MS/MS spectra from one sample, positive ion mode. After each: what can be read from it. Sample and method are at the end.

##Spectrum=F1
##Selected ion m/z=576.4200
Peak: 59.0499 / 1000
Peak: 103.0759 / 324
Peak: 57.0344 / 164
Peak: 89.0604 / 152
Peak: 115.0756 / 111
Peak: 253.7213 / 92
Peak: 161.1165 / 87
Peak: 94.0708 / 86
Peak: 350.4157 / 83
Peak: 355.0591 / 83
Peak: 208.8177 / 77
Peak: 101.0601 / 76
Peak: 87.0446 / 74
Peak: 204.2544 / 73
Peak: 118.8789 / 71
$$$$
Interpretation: Low-mass fragments fit 115.0756 C6H11O2+, 103.0759 C5H11O2+, 101.0601 C5H9O2+, 89.0604 C4H9O2+, 87.0446 C4H7O2+, 59.0499 C3H7O+. Formula: undetermined. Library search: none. RT 80.6 min.

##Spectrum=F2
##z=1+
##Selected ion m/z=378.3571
Peak: 57.0707 / 1000 = C4H9+
Peak: 71.0861 / 838 = C5H11+
Peak: 85.1016 / 548 = C6H13+
Peak: 59.0499 / 393 = C3H7O+
Peak: 89.0601 / 132
Peak: 113.1324 / 85 = C8H17+
Peak: 99.1171 / 85 = C7H15+
Peak: 283.2180 / 75
Peak: 117.0912 / 67 = C6H13O2+
Peak: 176.0437 / 58
Peak: 90.8884 / 56
$$$$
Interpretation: [M+NH4]+ of C21H44O4; a weak lead is 1-[1-(1-dodecoxypropan-2-yloxy)propan-2-yloxy]propan-2-ol, CCCCCCCCCCCCOCC(C)OCC(C)OCC(C)O or something close to it. Class: Organooxygen compounds. RT 80.7 min.
Structure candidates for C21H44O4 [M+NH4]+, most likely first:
  1-[1-(1-dodecoxypropan-2-yloxy)propan-2-yloxy]propan-2-ol, CCCCCCCCCCCCOCC(C)OCC(C)OCC(C)O 68%
  2-[2-(2-dodecoxypropoxy)propoxy]propan-1-ol, CCCCCCCCCCCCOC(C)COC(C)COC(C)CO 8%
  not listed 24%

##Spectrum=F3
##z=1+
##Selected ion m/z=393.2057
Peak: 116.0529 / 1000 = C5H10NS+
Peak: 172.1152 / 716 = C9H18NS+
Peak: 57.0707 / 639 = C4H9+
Peak: 204.0870 / 338 = C9H18NS2+
Peak: 59.9910 / 226 = CH2NS+
Peak: 145.9365 / 44
$$$$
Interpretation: C18H37N2OS3+; most likely C18H36N2OS3 as [M+H]+. No structure assigned. RT 80.7 min.
Structure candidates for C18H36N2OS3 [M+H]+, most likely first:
  CCCCN(CCCC)C(=O)SSC(=S)N(CCCC)CCCC (in silico) 16%
  CCCCN(CCCC)C(=S)S(=O)C(=S)N(CCCC)CCCC (in silico) 3%
  not listed 81%

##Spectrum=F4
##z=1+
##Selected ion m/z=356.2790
Peak: 249.1839 / 1000
Peak: 161.0955 / 763 = C11H13O+
Peak: 177.0904 / 351 = C11H13O2+
Peak: 176.1190 / 312 = C12H16O+•
Peak: 85.1015 / 23
Peak: 291.9989 / 23
Peak: 159.0804 / 23
Peak: 118.0773 / 23
$$$$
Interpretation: Best ion formula, uncertain: C20H38NO4+. RT 81.0 min.

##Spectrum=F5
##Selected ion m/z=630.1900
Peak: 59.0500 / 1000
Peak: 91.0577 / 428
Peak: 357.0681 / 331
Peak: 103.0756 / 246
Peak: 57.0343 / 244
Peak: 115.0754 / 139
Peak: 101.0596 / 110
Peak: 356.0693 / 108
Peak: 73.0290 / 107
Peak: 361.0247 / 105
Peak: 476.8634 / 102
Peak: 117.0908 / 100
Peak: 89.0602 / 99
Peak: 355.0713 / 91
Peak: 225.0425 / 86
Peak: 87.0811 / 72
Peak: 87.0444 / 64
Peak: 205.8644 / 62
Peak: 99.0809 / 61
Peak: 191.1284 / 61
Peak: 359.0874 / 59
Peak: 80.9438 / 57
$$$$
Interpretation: Low-mass fragments fit 115.0754 C6H11O2+, 103.0756 C5H11O2+, 101.0596 C5H9O2+, 99.0809 C6H11O+, 89.0602 C4H9O2+, 87.0811 C5H11O+, 87.0444 C4H7O2+, 73.0290 C3H5O2+, 59.0500 C3H7O+, 57.0343 C3H5O+. Formula: undetermined. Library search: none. RT 81.3 min.

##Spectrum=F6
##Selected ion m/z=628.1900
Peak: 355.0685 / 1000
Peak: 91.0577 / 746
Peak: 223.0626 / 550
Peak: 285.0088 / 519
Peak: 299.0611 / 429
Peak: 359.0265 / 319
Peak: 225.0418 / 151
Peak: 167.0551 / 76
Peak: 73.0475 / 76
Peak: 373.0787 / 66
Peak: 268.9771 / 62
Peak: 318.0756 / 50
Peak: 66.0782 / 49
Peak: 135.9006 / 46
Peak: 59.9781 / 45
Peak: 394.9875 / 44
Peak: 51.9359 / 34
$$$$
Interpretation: Likely siloxane background ion. RT 81.3 min.

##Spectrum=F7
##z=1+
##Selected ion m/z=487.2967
Peak: 375.1707 / 1000 = C21H28O4P+
Peak: 431.2338 / 982 = C25H36O4P+ loss of C4H8
Peak: 57.0708 / 327 = C4H9+
Peak: 487.2968 / 282 = precursor
Peak: 319.1088 / 158 = C17H20O4P+
Peak: 440.1005 / 29
Peak: 384.3626 / 28
Peak: 442.2191 / 27
$$$$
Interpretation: C29H44O4P+; most likely C29H43O4P as [M+H]+. No structure assigned. Class: Organic phosphoric acids and derivatives. RT 81.7 min.
Structure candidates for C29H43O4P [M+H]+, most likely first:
  CC(C)(C)c1cc2c(c(C(C)(C)C)c1)OP(=O)(O)Oc1c(cc(C(C)(C)C)cc1C(C)(C)C)C2 44%
  CC(C)(C)c1ccc2c(C(C)(C)C)c1Cc1c(C(C)(C)C)ccc(c1C(C)(C)C)OP(=O)(O)O2 4%
  COP1(=O)Oc2c(cc(C(C)(C)C)cc2C(C)(C)C)-c2cc(C(C)(C)C)cc(C(C)(C)C)c2O1 4%
  CC(C)(C)c1cc2c(c(C(C)(C)C)c1)Cc1c(cc(C(C)(C)C)cc1C(C)(C)C)OP(=O)(O)O2 4%
  not listed 44%

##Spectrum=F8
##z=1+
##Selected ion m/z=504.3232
Peak: 431.2335 / 1000 = C25H36O4P+ loss of C4H11N
Peak: 487.2963 / 947 = C29H44O4P+ loss of NH3
Peak: 375.1700 / 742 = C21H28O4P+
Peak: 57.0707 / 74 = C4H9+
Peak: 479.5225 / 65
Peak: 486.7123 / 57
Peak: 327.0426 / 49
Peak: 338.6654 / 48
Peak: 310.2680 / 46
Peak: 226.0021 / 42
$$$$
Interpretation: C29H47NO4P+; most likely C29H43O4P as [M+NH4]+. No structure assigned. RT 81.7 min.
Structure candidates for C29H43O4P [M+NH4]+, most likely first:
  CC(C)(C)c1cc2c(c(C(C)(C)C)c1)OP(=O)(O)Oc1c(cc(C(C)(C)C)cc1C(C)(C)C)C2 42%
  COP1(=O)Oc2c(cc(C(C)(C)C)cc2C(C)(C)C)-c2cc(C(C)(C)C)cc(C(C)(C)C)c2O1 20%
  not listed 38%

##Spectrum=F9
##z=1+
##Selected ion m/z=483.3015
Peak: 371.1757 / 1000 = C22H28O3P+
Peak: 427.2385 / 691 = C26H36O3P+ loss of C4H8
Peak: 483.3012 / 255 = precursor
Peak: 57.0707 / 231 = C4H9+
Peak: 315.1141 / 110 = C18H20O3P+
$$$$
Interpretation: C30H44O3P+; most likely C30H43O3P as [M+H]+. No structure assigned. Class: Benzene and substituted derivatives. RT 81.9 min.
Structure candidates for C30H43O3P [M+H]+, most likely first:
  CC(C)(C)c1cc2c(c(C(C)(C)C)c1)OP(C=O)Oc1c(cc(C(C)(C)C)cc1C(C)(C)C)C2 21%
  not listed 79%

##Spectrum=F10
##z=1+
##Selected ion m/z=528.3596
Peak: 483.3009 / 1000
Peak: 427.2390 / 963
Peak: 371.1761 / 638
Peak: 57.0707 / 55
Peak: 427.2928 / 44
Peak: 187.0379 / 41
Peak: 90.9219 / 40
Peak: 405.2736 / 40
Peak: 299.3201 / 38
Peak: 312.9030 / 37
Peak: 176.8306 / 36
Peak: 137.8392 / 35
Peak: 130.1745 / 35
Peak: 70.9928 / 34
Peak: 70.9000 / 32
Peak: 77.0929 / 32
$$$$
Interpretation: Mass differences fit C2H7N to 483.3009. Low-mass fragments fit 57.0707 C4H9+. Formula: undetermined. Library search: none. RT 81.9 min.

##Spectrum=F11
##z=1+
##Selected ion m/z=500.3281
Peak: 427.2385 / 1000 = C26H36O3P+ loss of C4H11N
Peak: 483.3012 / 913 = C30H44O3P+ loss of NH3
Peak: 371.1759 / 711 = C22H28O3P+
Peak: 57.0708 / 167 = C4H9+
Peak: 315.1131 / 41 = C18H20O3P+
Peak: 359.6961 / 31
Peak: 444.8513 / 30
Peak: 230.1707 / 26
Peak: 335.2561 / 25
Peak: 293.7931 / 24
Peak: 84.9061 / 23
Peak: 69.8992 / 21
$$$$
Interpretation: Best ion formula, uncertain: C30H47NO3P+. Another ion of the same compound would help confirm this. RT 81.9 min.

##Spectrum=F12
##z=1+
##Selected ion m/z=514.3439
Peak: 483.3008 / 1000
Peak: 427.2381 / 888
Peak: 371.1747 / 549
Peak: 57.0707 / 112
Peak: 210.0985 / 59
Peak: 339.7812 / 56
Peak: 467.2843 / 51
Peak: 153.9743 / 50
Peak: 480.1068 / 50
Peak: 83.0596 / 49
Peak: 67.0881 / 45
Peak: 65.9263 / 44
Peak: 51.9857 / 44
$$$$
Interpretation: Mass differences fit CH5N to 483.3008. Low-mass fragments fit 57.0707 C4H9+. Formula candidates: C33H44N3O2+ (score 0.18, explains 64%). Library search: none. RT 81.9 min.

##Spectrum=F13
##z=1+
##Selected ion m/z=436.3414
Peak: 149.0230 / 1000 = C8H5O3+
Peak: 57.0707 / 107 = C4H9+
Peak: 71.0863 / 101 = C5H11+
Peak: 167.0343 / 56 = C8H7O4+
Peak: 247.8445 / 43
Peak: 93.0640 / 42
$$$$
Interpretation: C26H46NO4+; most likely C26H42O4 as [M+NH4]+. No structure assigned. Class: Benzene and substituted derivatives. RT 81.9 min.
Structure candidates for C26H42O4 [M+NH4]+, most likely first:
  Dinonyl phthalate, CCCCCCCCCOC(=O)c1ccccc1C(=O)OCCCCCCCCC 11%
  Octyl decyl phthalate, CCCCCCCCCCOC(=O)c1ccccc1C(=O)OCCCCCCCC 5%
  1-O-heptyl 2-O-undecyl benzene-1,2-dicarboxylate, CCCCCCCCCCCOC(=O)c1ccccc1C(=O)OCCCCCCC 4%
  bis(2-ethylheptyl) benzene-1,2-dicarboxylate, CCCCCC(CC)COC(=O)c1ccccc1C(=O)OCC(CC)CCCCC 3%
  not listed 77%

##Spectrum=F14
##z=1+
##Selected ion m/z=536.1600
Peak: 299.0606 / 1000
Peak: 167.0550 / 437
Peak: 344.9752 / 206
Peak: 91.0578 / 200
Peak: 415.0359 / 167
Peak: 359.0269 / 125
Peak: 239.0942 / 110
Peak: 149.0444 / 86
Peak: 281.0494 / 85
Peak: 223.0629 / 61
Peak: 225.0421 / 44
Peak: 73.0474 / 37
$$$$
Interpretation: Likely siloxane background ion. RT 82.1 min.

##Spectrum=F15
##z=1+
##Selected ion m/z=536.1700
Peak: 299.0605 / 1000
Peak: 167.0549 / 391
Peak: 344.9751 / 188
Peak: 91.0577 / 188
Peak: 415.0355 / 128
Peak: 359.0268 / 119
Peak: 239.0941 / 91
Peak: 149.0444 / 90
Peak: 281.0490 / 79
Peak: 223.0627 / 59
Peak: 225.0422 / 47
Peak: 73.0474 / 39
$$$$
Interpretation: Likely siloxane background ion. RT 82.1 min.

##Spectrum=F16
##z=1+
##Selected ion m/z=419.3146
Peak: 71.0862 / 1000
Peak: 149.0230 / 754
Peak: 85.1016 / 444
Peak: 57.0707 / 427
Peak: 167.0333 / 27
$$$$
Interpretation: Formula candidates: C26H43O4+ (score 0.68, explains 94%). Top candidate: [M+H]+ of C26H42O4. Under C26H43O4+: fragment formulas: 149.0230 C8H5O3+, 85.1016 C6H13+, 71.0862 C5H11+, 57.0707 C4H9+. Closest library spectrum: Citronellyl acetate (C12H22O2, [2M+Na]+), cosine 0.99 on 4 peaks; too weak to name it. RT 82.6 min.

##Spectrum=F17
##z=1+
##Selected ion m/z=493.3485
Peak: 327.2518 / 1000
Peak: 57.0707 / 790 = C4H9+
Peak: 493.3486 / 214 = precursor
Peak: 99.1171 / 179 = C7H15+
Peak: 127.1119 / 69 = C8H15O+
Peak: 349.2345 / 67 = C19H34NaO4+
Peak: 256.9219 / 22
Peak: 180.9803 / 21
Peak: 329.2133 / 20
Peak: 255.9199 / 20
$$$$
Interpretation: Best ion formula, uncertain: C27H50NaO6+. RT 83.1 min.

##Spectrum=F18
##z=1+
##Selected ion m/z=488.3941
Peak: 57.0707 / 1000 = C4H9+
Peak: 327.2518 / 575 = C19H35O4+
Peak: 99.1171 / 158 = C7H15+
Peak: 127.1114 / 29
$$$$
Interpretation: Best ion formula, uncertain: C27H54NO6+. RT 83.1 min.

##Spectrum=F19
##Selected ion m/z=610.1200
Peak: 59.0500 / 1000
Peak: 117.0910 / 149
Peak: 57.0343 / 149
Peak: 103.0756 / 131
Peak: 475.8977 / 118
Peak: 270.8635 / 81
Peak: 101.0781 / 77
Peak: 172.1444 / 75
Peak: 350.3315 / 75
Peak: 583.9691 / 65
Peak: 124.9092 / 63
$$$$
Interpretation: Low-mass fragments fit 117.0910 C6H13O2+, 103.0756 C5H11O2+. Formula: undetermined. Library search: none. RT 83.3 min.

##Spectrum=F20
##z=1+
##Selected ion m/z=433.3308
Peak: 71.0862 / 1000 = C5H11+
Peak: 149.0231 / 784 = C8H5O3+
Peak: 85.1017 / 776 = C6H13+
Peak: 57.0708 / 522
Peak: 420.4595 / 72
Peak: 184.0774 / 60
$$$$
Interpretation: C27H45O4+; most likely C27H44O4 as [M+H]+. No structure assigned. RT 83.5 min.
Structure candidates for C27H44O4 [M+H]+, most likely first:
  CC(C)CCCCCCCOC(=O)c1ccccc1C(=O)OCCCCCCC(C)C 14%
  2-O-decyl 1-O-nonyl benzene-1,2-dicarboxylate, CCCCCCCCCCOC(=O)c1ccccc1C(=O)OCCCCCCCCC 9%
  not listed 77%

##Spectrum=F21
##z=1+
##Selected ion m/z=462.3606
Peak: 143.0157 / 1000 = C6H7O2S+
Peak: 55.0186 / 483 = C3H3O+
Peak: 115.0212 / 179 = C5H7OS+
Peak: 175.0420 / 66 = C7H11O3S+
Peak: 89.0061 / 53 = C3H5OS+
Peak: 430.9242 / 50
Peak: 193.0525 / 47 = C7H13O4S+
Peak: 83.1122 / 47
Peak: 72.0496 / 47
Peak: 89.9756 / 40
$$$$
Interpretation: [M+NH4]+ of C25H48O4S; a weak lead is methyl 3-(3-octadecoxy-3-oxopropyl)sulfanylpropanoate, CCCCCCCCCCCCCCCCCCOC(=O)CCSCCC(=O)OC or something close to it. RT 84.7 min.
Structure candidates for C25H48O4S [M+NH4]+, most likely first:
  methyl 3-(3-octadecoxy-3-oxopropyl)sulfanylpropanoate, CCCCCCCCCCCCCCCCCCOC(=O)CCSCCC(=O)OC 50%
  not listed 50%

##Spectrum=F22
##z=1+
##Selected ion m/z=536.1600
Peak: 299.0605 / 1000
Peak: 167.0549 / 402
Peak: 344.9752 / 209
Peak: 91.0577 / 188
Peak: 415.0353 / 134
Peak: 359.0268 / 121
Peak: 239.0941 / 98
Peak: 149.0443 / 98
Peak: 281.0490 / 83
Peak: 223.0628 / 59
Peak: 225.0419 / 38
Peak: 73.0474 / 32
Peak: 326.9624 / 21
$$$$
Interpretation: Likely siloxane background ion. RT 87.0 min.

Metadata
Source: Streptomyces coelicolor
Mass spectrometer: Diones UltiMate 3000
Preparation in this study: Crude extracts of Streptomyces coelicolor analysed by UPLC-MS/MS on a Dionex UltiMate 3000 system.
Title: Streptomyces data August 2019
